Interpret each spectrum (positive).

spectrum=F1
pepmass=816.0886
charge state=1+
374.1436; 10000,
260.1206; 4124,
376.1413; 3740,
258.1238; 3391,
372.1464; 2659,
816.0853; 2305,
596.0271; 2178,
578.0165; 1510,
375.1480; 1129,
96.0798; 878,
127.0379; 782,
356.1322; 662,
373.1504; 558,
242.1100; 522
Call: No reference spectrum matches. No formula scored well. Small ions: 127.0379 C6H7O3+, 96.0798 C6H10N+. Retention 373 s.

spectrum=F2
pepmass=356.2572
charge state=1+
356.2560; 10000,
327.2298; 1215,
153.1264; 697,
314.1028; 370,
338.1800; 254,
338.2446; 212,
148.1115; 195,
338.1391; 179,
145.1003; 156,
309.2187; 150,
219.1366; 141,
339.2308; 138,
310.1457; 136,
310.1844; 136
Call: C23H34NO2+; most likely C23H33NO2 as [M+H]+. No structure assigned. Confidence 0.79. Retention 373 s.
Peaks: 356.2560 C23H34NO2+ (precursor); 338.2446 C23H32NO+ (loss of H2O); 327.2298 C22H31O2+ (loss of CH3N); 309.2187 C22H29O+ (loss of CH5NO); 219.1366 C14H19O2+ (loss of C9H15N); 153.1264 C10H17O+; 148.1115 C10H14N+; 145.1003 C11H13+

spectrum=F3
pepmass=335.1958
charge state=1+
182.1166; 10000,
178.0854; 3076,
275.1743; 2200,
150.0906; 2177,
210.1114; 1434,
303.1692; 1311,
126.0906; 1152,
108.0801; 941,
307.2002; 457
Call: C18H27N2O4+; most likely C18H26N2O4 as [M+H]+. No structure assigned. Confidence 0.85. Retention 376 s.
Peaks: 307.2002 C17H27N2O3+ (loss of CO); 275.1743 C16H23N2O2+ (loss of C2H4O2); 210.1114 C11H16NO3+ (loss of C7H11NO); 182.1166 C10H16NO2+ (loss of C8H11NO2); 178.0854 C10H12NO2+ (loss of C8H15NO2); 150.0906 C9H12NO+ (loss of C9H15NO3); 126.0906 C7H12NO+; 108.0801 C7H10N+

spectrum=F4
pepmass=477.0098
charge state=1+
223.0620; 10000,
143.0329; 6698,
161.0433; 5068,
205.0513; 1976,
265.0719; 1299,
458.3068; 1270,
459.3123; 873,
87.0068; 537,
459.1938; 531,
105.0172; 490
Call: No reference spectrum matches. No formula scored well. Small ions: 161.0433 C6H9O5+, 143.0329 C6H7O4+, 87.0068 C3H3O3+. Retention 378 s.

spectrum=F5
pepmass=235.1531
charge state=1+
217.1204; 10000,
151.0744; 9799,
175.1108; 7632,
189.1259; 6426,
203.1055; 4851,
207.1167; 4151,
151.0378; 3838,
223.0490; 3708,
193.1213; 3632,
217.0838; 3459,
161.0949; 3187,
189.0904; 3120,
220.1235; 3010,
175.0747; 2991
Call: Tentative composition C11H23O5+. This scan alone may not settle the call. Retention 379 s.

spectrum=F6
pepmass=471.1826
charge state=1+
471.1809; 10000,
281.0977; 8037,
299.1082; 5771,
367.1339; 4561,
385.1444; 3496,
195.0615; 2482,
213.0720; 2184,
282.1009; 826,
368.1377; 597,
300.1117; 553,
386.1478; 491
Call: Likely CC(O)CC(=O)OC(C)CC(=O)OC(C)CC(=O)OC(C)CC(=O)OC(C)CC(=O)O (C20H32O11, [M+Na]+). Class: Carboxylic acids and derivatives. Confidence 0.78. Retention 380 s.
Candidates for C20H32O11 [M+Na]+, with the chance of each: CC(O)CC(=O)OC(C)CC(=O)OC(C)CC(=O)OC(C)CC(=O)OC(C)CC(=O)O: 0.78; something else: 0.22
Peaks: 471.1809 C20H32NaO11+ (precursor); 385.1444 C16H26NaO9+ (loss of C4H6O2); 367.1339 C16H24NaO8+ (loss of C4H8O3); 299.1082 C12H20NaO7+ (loss of C8H12O4); 281.0977 C12H18NaO6+ (loss of C8H14O5); 213.0720 C8H14NaO5+; 195.0615 C8H12NaO4+

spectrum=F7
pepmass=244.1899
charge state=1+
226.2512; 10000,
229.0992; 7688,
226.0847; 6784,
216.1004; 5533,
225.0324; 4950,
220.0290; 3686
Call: Ion formula C13H26NO3+; adduct and structure open. This scan alone may not settle the call. Retention 385 s.

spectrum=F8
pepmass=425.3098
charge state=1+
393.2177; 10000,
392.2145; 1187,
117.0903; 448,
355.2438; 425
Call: Ion formula C21H45O8+; adduct and structure open. This scan alone may not settle the call. Much of the strong signal is not assigned to this ion. Retention 387 s.

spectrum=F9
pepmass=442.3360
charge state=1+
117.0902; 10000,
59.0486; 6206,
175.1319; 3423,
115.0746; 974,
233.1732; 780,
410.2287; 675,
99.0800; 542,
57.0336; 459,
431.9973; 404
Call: Likely PPG (7), CC(O)COC(C)COC(C)COC(C)COC(C)COC(C)COC(C)CO (C21H44O8, [M+NH4]+). Class: Organooxygen compounds. Confidence 0.84. Retention 389 s.
Candidates for C21H44O8 [M+NH4]+, with the chance of each: PPG (7), CC(O)COC(C)COC(C)COC(C)COC(C)COC(C)COC(C)CO: 0.84; CC(O)COCC(C)OCC(C)OCC(C)OCC(C)OCC(C)OCC(C)O: 0.03; something else: 0.13
Peaks: 233.1732 C12H25O4+; 175.1319 C9H19O3+; 117.0902 C6H13O2+; 115.0746 C6H11O2+; 99.0800 C6H11O+; 59.0486 C3H7O+; 57.0336 C3H5O+

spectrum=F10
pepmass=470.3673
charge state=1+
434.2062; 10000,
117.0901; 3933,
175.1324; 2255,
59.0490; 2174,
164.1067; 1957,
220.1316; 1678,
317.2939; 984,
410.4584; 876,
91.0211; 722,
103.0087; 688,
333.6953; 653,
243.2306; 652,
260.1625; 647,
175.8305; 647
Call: C23H52NO8+; most likely C23H48O8 as [M+NH4]+. No structure assigned. This scan alone may not settle the call. Confidence 0.91. Retention 390 s.
Candidates for C23H48O8 [M+NH4]+, with the chance of each: CCOC(C)COC(C)COC(C)COC(C)COC(C)COC(C)COC(C)CO: 0.21; CCOCC(C)OCC(C)OCC(C)OCC(C)OCC(C)OCC(C)OCC(C)O: 0.20; something else: 0.59
Peaks: 243.2306 C15H31O2+; 220.1316 C13H18NO2+; 175.1324 C9H19O3+; 164.1067 C10H14NO+; 117.0901 C6H13O2+; 59.0490 C3H7O+

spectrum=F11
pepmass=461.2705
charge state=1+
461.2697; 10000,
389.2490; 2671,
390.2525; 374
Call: [M+Na]+ of C21H42O9; best candidate, uncertain: CCCCCCOCCOCCOCCOCCOCCOCCOCCC(=O)O. Confidence 0.51. Retention 392 s.
Candidates for C21H42O9 [M+Na]+, with the chance of each: CCCCCCOCCOCCOCCOCCOCCOCCOCCC(=O)O: 0.51; CC(O)COC(C)COC(C)COC(C)COC(C)COC(C)COCCC(=O)O: 0.03; something else: 0.46
Peaks: 461.2697 C21H42NaO9+ (precursor); 389.2490 C18H38NaO7+ (loss of C3H4O2)

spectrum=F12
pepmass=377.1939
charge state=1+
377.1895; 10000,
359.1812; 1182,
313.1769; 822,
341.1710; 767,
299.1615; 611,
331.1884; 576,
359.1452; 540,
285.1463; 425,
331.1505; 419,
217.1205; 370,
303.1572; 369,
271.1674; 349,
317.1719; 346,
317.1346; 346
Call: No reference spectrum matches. No formula scored well. Precursor loses H2O to 359.1812, 2 H2O to 341.1710, CH2O2 to 331.1884, CH2O2 + H2O to 313.1769. Retention 396 s.

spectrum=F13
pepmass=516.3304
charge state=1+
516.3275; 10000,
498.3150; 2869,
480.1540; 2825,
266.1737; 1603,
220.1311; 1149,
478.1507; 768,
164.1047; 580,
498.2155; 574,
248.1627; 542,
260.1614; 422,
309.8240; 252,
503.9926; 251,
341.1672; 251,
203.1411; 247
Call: Ion formula C30H46NO6+; adduct and structure open. This scan alone may not settle the call. Retention 396 s.

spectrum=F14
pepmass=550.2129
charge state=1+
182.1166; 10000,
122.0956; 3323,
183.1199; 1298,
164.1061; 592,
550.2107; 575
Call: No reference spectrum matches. No formula scored well. Small ions: 164.1061 C10H14NO+, 122.0956 C8H12N+. Retention 404 s.

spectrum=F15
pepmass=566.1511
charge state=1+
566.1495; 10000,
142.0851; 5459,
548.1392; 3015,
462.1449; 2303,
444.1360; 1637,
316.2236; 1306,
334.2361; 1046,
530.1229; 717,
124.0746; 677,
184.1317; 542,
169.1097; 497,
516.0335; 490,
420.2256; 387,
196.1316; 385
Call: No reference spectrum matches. No formula scored well. Precursor loses H2O to 548.1392. Small ions: 142.0851 C7H12NO2+, 124.0746 C7H10NO+. Retention 405 s.

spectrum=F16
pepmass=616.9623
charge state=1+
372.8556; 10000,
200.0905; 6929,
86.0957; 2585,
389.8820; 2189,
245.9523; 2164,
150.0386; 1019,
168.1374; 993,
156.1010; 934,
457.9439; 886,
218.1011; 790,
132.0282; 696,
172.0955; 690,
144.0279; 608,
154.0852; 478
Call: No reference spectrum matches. No formula scored well. Small ions: 172.0955 C8H14NO3+, 168.1374 C10H18NO+, 156.1010 C8H14NO2+, 144.0279 C5H6NO4+, 86.0957 C5H12N+. Possible markers: 86.0957 (leucine or isoleucine immonium). Retention 405 s.

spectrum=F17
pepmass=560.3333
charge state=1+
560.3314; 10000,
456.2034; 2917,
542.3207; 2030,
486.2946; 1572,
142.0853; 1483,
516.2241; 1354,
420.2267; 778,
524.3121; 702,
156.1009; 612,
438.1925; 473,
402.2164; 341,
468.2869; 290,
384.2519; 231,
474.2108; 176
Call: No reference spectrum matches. No formula scored well. Precursor loses H2O to 542.3207. Small ions: 156.1009 C8H14NO2+, 142.0853 C7H12NO2+. Retention 407 s.

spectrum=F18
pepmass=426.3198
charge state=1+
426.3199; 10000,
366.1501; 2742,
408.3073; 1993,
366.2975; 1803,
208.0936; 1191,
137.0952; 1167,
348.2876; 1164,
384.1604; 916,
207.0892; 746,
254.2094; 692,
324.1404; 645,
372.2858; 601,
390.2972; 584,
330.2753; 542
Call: Ion formula C24H44NO5+; adduct and structure open. Confidence 1.00. Retention 408 s.
Peaks: 426.3199 C24H44NO5+ (precursor); 408.3073 C24H42NO4+ (loss of H2O); 390.2972 C24H40NO3+ (loss of 2 H2O); 366.2975 C22H40NO3+ (loss of C2H4O2); 348.2876 C22H38NO2+ (loss of C2H6O3); 254.2094 C15H28NO2+ (loss of C9H16O3); 137.0952 C9H13O+

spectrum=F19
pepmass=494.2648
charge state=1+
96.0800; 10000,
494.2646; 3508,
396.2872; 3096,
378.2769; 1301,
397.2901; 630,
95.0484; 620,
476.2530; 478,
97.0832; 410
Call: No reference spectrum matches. No formula scored well. Precursor loses H3PO4 to 396.2872. Small ions: 96.0800 C6H10N+, 95.0484 C6H7O+. Retention 409 s.

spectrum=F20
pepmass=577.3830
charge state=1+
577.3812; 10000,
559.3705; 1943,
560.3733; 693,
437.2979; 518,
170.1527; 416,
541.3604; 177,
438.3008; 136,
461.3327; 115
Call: Tentative composition C32H53N2O7+. Confidence 0.66. Retention 410 s.
Peaks: 577.3812 C32H53N2O7+ (precursor); 559.3705 C32H51N2O6+ (loss of H2O); 541.3604 C32H49N2O5+ (loss of 2 H2O); 461.3327 C27H45N2O4+ (loss of C5H8O3); 437.2979 C24H41N2O5+ (loss of C8H12O2); 170.1527 C10H20NO+

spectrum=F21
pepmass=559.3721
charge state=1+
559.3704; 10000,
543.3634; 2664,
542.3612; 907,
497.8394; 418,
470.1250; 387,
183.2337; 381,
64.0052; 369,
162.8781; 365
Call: Tentative composition C32H51N2O6+. This scan alone may not settle the call. Retention 411 s.

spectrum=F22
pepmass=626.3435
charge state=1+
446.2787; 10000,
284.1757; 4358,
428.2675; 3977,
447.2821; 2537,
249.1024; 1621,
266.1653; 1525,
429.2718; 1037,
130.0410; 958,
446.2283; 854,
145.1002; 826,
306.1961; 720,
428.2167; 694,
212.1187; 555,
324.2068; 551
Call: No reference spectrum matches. No formula scored well. Precursor loses C6H12O6 to 446.2787. Small ions: 145.1002 C11H13+. Retention 414 s.

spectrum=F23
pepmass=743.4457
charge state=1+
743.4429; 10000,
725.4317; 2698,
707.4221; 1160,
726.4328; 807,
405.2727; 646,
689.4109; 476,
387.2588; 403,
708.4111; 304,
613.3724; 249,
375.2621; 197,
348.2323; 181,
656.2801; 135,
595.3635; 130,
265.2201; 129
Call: Tentative composition C41H63N2O10+. Confidence 0.61. Retention 416 s.
Peaks: 743.4429 C41H63N2O10+ (precursor); 725.4317 C41H61N2O9+ (loss of H2O); 707.4221 C41H59N2O8+ (loss of 2 H2O); 689.4109 C41H57N2O7+ (loss of 3 H2O); 405.2727 C23H37N2O4+; 375.2621 C22H35N2O3+

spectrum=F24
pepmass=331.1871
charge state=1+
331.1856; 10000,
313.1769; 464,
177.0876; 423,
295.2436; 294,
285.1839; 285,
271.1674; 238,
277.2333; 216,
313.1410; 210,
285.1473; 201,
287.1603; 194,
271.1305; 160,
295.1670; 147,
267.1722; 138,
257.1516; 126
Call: Tentative composition C18H28NaO4+. This scan alone may not settle the call. Confidence 0.73. Retention 419 s.
Peaks: 331.1856 C18H28NaO4+ (precursor); 287.1603 C16H24NaO3+ (loss of C2H4O); 271.1674 C18H23O2+ (loss of H5NaO2); 257.1516 C17H21O2+ (loss of CH7NaO2); 177.0876 C9H14NaO2+ (loss of C9H14O2)

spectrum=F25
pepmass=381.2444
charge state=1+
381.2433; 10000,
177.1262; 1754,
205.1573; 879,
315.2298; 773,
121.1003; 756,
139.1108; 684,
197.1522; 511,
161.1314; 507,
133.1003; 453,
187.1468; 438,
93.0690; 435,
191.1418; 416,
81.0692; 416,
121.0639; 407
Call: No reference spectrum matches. Formula candidates: C22H37O3S+ 0.75. If C22H37O3S+: fragments: 315.2298 C21H31O2+, 205.1573 C14H21O+, 197.1522 C12H21O2+, 191.1418 C13H19O+, 187.1468 C14H19+, 177.1262 C12H17O+, 161.1314 C12H17+, 139.1108 C9H15O+, 133.1003 C10H13+, 121.1003 C9H13+, 121.0639 C8H9O+, 93.0690 C7H9+, 81.0692 C6H9+. Retention 420 s.

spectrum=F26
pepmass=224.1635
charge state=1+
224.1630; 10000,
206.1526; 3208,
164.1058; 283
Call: C13H22NO2+; most likely C13H21NO2 as [M+H]+. No structure assigned. Confidence 0.87. Retention 424 s.
Peaks: 224.1630 C13H22NO2+ (precursor); 206.1526 C13H20NO+ (loss of H2O); 164.1058 C10H14NO+ (loss of C3H8O)

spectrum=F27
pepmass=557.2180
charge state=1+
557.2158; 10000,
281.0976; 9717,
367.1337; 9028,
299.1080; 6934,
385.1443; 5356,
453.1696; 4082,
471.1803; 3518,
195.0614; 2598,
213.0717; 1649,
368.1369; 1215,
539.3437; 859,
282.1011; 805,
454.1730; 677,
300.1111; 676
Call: Likely CC(O)CC(=O)OC(C)CC(=O)OC(C)CC(=O)OC(C)CC(=O)OC(C)CC(=O)OC(C)CC(=O)O (C24H38O13, [M+Na]+). Class: Carboxylic acids and derivatives. Confidence 0.79. Retention 425 s.
Candidates for C24H38O13 [M+Na]+, with the chance of each: CC(O)CC(=O)OC(C)CC(=O)OC(C)CC(=O)OC(C)CC(=O)OC(C)CC(=O)OC(C)CC(=O)O: 0.79; something else: 0.21
Peaks: 557.2158 C24H38NaO13+ (precursor); 471.1803 C20H32NaO11+ (loss of C4H6O2); 453.1696 C20H30NaO10+ (loss of C4H8O3); 385.1443 C16H26NaO9+ (loss of C8H12O4); 367.1337 C16H24NaO8+ (loss of C8H14O5); 299.1080 C12H20NaO7+; 281.0976 C12H18NaO6+; 213.0717 C8H14NaO5+; 195.0614 C8H12NaO4+

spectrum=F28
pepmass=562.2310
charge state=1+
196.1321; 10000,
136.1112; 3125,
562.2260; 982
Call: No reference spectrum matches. No formula scored well. Small ions: 136.1112 C9H14N+. Retention 426 s.

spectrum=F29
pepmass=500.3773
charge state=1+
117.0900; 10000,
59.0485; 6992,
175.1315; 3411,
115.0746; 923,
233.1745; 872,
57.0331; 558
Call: Likely PPG (8), CC(O)COC(C)COC(C)COC(C)COC(C)COC(C)COC(C)COC(C)CO (C24H50O9, [M+NH4]+). Class: Organooxygen compounds. Confidence 0.71. Retention 429 s.
Candidates for C24H50O9 [M+NH4]+, with the chance of each: PPG (8), CC(O)COC(C)COC(C)COC(C)COC(C)COC(C)COC(C)COC(C)CO: 0.71; CC(O)COC(C)COC(C)COC(C)COCC(C)OCC(C)OCC(C)OCC(C)O: 0.06; something else: 0.23
Peaks: 175.1315 C9H19O3+; 117.0900 C6H13O2+; 115.0746 C6H11O2+; 59.0485 C3H7O+; 57.0331 C3H5O+

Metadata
Source given for the study: environmental samples
Mass spectrometer: LTQ Orbitrap Elite
Material: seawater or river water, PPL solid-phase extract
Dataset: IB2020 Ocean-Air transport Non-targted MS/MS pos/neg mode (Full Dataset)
